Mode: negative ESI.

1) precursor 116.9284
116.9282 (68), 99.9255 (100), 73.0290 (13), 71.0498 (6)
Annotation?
Likely inorganic or metal-containing ion. This scan alone may not settle the call. Estimated probability 0.78. Retention time: 5.3 min. Energy setting: 35.

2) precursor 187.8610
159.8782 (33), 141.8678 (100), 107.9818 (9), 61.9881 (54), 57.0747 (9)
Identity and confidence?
Likely inorganic or metal-containing ion. This scan alone may not settle the call. Estimated probability 0.78. Retention time: 5.4 min. Energy setting: 35.

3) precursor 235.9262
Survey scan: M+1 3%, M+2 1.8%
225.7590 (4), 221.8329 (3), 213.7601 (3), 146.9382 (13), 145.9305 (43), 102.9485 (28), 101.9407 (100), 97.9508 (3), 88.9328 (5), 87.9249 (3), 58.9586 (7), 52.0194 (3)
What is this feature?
Likely inorganic or metal-containing ion. Estimated probability 0.80. Retention time: 5.3 min. Energy setting: 35.

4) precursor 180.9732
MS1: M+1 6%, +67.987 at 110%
136.9833 (49, C2HF3NaO2- (CO2 lost)), 112.9852 (100, C2F3O2- (CHNaO2 lost)), 102.1152 (14), 92.9935 (61), 92.9196 (32), 85.8853 (12), 70.9921 (11, CHFNaO-)
Best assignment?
[M-H+HCOONa]- of C2HF3O2, probably Trifluoroacetic acid, O=C(O)C(F)(F)F. This ion alone may not settle the call. Estimated probability 0.72. Retention time: 5.4 min. Energy setting: 35.

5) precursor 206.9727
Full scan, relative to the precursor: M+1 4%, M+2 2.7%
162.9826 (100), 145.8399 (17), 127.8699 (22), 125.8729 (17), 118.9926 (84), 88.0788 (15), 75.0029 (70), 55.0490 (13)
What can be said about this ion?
Likely inorganic or metal-containing ion. This scan alone may not settle the call. Estimated probability 0.78. Retention time: 5.3 min. Energy setting: 35.

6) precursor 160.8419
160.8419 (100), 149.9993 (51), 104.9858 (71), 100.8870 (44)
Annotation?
Likely inorganic or metal-containing ion. This scan alone may not settle the call. Estimated probability 0.78. Retention time: 5.3 min. Energy setting: 35.

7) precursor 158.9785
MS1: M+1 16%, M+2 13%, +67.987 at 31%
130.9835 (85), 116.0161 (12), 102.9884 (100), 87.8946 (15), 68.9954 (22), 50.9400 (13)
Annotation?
Reads as magnesium adduct ion (MgC3H3O6-). This scan alone may not settle the call. Estimated probability 0.84. Retention time: 5.3 min. Energy setting: 35.

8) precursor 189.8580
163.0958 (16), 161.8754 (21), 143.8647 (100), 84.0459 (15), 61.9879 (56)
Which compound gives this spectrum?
Likely inorganic or metal-containing ion. This scan alone may not settle the call. Estimated probability 0.78. Retention time: 5.4 min. Energy setting: 35.

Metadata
Sample origin: Vibrio cholerae
Instrument: Thermo Fusion Orbitrap
Study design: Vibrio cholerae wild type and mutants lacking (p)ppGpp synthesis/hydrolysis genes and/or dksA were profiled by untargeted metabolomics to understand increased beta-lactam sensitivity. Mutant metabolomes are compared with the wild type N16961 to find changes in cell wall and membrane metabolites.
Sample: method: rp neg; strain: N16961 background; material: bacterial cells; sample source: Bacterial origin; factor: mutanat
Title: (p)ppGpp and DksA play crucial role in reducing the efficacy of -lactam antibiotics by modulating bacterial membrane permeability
